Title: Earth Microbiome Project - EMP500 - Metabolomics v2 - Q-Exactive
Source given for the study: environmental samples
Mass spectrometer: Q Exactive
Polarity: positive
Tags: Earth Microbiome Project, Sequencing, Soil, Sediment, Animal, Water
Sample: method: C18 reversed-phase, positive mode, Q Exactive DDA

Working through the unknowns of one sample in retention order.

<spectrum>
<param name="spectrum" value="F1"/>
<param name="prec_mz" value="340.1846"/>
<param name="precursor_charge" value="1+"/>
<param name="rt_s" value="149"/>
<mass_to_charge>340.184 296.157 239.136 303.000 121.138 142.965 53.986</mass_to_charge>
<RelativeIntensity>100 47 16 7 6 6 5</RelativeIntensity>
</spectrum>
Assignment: Best ion formula, uncertain: C14H27N3NaO5+.
Annotated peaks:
- 239.136 C10H20N2NaO3+
- 296.157 C12H23N3NaO4+
- 340.184 precursor

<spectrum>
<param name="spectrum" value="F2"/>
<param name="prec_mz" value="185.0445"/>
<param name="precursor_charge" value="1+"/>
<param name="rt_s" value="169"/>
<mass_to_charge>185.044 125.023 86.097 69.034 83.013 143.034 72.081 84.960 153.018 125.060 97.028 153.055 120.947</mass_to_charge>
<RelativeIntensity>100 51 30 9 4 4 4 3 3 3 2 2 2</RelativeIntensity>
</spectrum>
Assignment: Precursor loses C2H4O2 to 125.023. Low-mass fragments fit 143.034 C6H7O4+, 125.060 C7H9O2+, 125.023 C6H5O3+, 83.013 C4H3O2+, 69.034 C4H5O+.

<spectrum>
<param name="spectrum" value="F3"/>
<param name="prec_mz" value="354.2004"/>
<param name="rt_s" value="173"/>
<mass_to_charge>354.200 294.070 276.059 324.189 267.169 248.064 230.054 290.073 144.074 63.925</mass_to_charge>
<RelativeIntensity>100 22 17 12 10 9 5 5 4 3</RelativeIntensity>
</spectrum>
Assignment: The ion is C15H29N3NaO5+. Another ion of the same compound would help confirm this.

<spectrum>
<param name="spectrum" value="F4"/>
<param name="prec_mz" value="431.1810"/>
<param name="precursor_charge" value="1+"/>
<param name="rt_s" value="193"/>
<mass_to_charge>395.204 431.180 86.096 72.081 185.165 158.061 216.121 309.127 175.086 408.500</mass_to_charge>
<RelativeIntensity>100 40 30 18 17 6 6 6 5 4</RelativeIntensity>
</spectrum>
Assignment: Precursor loses HCl to 395.204. Low-mass fragments fit 86.096 C5H12N+, 72.081 C4H10N+.

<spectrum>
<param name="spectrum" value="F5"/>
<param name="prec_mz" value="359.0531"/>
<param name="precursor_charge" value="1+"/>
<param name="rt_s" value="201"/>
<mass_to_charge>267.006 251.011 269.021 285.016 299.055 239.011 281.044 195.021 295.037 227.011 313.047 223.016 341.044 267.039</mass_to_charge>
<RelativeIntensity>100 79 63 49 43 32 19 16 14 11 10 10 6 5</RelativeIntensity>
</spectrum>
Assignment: Precursor loses CH2O2 + H2O to 295.037, C5H8O4 to 227.011. Ranked ion formulas (unconfirmed): C16H16KO7+, score 0.27.

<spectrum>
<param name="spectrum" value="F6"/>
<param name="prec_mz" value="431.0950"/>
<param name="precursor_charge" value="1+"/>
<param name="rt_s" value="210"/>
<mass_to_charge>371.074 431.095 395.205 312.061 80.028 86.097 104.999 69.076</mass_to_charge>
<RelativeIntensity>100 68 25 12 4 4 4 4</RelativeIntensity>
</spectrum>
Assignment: Best ion formula, uncertain: C19H20NaO10+.
Annotated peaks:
- 312.061 C15H13NaO6+•
- 371.074 C17H16NaO8+
- 431.095 precursor

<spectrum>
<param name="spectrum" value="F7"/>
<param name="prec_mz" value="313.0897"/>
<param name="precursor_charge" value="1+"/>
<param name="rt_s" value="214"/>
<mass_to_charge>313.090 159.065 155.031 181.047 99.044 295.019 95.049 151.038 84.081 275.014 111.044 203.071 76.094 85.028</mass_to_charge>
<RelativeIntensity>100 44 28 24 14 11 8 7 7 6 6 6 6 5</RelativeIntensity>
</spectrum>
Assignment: Precursor loses C5H8O4 to 181.047. Low-mass fragments fit 159.065 C7H11O4+, 151.038 C8H7O3+, 111.044 C6H7O2+, 99.044 C5H7O2+, 95.049 C6H7O+, 85.028 C4H5O2+, 84.081 C5H10N+.

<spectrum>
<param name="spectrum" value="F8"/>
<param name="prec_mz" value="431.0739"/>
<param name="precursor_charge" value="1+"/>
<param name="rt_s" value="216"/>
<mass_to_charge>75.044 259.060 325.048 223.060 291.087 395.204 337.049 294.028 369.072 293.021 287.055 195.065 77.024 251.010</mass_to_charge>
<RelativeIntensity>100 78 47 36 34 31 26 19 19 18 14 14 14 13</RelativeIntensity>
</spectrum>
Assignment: Precursor loses C6H12O6 to 251.010. Low-mass fragments fit 77.024 C2H5O3+, 75.044 C3H7O2+. Ranked ion formulas (unconfirmed): C22H16NaO8+, score 0.22.

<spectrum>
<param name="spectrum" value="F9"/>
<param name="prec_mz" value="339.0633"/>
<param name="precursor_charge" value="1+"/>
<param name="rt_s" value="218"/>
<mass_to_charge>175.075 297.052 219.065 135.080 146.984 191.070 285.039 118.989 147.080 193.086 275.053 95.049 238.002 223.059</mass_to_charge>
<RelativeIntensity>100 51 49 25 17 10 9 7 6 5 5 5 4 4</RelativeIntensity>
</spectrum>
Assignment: Tentatively Lonapalene, COc1c(OC)c(OC(C)=O)c2cc(Cl)ccc2c1OC(C)=O (C16H15ClO6, [M+H]+).
Annotated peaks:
- 95.049 C6H7O+
- 118.989 C4H4ClO2+
- 135.080 C9H11O+
- 146.984 C5H4ClO3+
- 147.080 C10H11O+
- 175.075 C11H11O2+
- 191.070 C11H11O3+
- 193.086 C11H13O3+
- 219.065 C12H11O4+
- 223.059 C11H11O5+
- 297.052 C14H14ClO5+
Ranked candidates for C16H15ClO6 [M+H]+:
- Lonapalene, COc1c(OC)c(OC(C)=O)c2cc(Cl)ccc2c1OC(C)=O, p=67%
- something else, p=33%

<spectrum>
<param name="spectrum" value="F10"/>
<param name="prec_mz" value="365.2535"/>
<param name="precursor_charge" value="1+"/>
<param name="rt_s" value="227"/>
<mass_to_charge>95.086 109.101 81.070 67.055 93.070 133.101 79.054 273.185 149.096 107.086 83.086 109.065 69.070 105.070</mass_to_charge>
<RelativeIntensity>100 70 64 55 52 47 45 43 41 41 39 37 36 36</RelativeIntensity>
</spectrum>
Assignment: Best ion formula, uncertain: C18H37O7+. Another ion of the same compound would help confirm this.
Annotated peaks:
- 67.055 C5H7+
- 69.070 C5H9+
- 79.054 C6H7+
- 81.070 C6H9+
- 83.086 C6H11+
- 93.070 C7H9+
- 95.086 C7H11+
- 105.070 C8H9+
- 107.086 C8H11+
- 109.065 C7H9O+
- 109.101 C8H13+
- 149.096 C10H13O+

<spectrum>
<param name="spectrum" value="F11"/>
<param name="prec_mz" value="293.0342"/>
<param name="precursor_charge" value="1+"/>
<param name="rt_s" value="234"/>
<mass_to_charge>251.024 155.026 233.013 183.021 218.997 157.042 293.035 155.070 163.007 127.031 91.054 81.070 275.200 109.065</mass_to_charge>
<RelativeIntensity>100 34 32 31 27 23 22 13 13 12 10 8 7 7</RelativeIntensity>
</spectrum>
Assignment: Best ion formula, uncertain: C12H15Cl2O4+.
Annotated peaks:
- 81.070 C6H9+
- 91.054 C7H7+
- 109.065 C7H9O+
- 127.031 C7H8Cl+
- 155.026 C8H8ClO+
- 155.070 C8H11O3+
- 157.042 C8H10ClO+
- 163.007 C7H9Cl2+
- 183.021 C9H8ClO2+
- 218.997 C9H9Cl2O2+
- 233.013 C10H11Cl2O2+
- 251.024 C10H13Cl2O3+
- 293.035 precursor

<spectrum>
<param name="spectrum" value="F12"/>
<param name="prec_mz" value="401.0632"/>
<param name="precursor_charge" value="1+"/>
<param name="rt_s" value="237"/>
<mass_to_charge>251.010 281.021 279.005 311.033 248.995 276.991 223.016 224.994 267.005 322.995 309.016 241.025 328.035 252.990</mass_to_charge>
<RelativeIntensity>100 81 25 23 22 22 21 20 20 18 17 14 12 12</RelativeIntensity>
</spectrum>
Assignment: Unknown.

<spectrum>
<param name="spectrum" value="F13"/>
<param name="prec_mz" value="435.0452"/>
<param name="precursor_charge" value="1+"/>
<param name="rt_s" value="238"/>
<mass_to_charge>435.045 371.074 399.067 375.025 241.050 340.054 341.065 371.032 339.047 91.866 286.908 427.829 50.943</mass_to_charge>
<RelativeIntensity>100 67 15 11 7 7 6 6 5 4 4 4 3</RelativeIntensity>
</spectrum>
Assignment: Ion C18H17ClNaO9+, likely [M+Na]+ of C18H17ClO9; structure open. Another ion of the same compound would help confirm this.
Annotated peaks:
- 241.050 C14H9O4+
- 341.065 C18H13O7+
- 371.074 C17H16NaO8+
- 375.025 C16H13ClNaO7+
- 399.067 C18H16NaO9+
- 435.045 precursor

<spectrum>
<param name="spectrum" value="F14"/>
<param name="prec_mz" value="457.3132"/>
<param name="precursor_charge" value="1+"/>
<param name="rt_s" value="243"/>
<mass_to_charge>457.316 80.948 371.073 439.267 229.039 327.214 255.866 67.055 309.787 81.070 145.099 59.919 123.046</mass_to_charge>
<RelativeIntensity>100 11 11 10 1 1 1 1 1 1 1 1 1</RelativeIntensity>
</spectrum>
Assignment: Low-mass fragments fit 81.070 C6H9+, 67.055 C5H7+.

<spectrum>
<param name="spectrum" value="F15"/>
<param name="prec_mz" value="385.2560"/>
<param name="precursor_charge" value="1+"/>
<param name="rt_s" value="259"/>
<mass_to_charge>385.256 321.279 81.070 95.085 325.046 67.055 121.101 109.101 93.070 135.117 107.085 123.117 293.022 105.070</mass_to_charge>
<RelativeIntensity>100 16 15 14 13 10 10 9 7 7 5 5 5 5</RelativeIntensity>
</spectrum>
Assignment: Low-mass fragments fit 109.101 C8H13+, 107.085 C8H11+, 105.070 C8H9+, 95.085 C7H11+, 93.070 C7H9+, 81.070 C6H9+, 67.055 C5H7+.
